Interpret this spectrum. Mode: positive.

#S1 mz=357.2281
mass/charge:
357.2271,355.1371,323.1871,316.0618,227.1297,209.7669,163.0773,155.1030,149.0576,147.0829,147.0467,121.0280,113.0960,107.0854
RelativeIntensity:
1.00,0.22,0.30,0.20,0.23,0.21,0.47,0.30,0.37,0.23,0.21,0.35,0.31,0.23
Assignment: Best ion formula, uncertain: C19H33O6+. The call may need more than this one scan. Much of the strong signal is not assigned to this ion. Retention time: 5.3 min.

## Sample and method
Species: Homo sapiens
MS platform: maXis
Preparation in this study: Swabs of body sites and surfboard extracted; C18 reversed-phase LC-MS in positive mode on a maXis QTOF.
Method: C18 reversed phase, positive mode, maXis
Material: skin swab: Chest
Project: Surferbiome Ireland
Tags: surfer, american gut
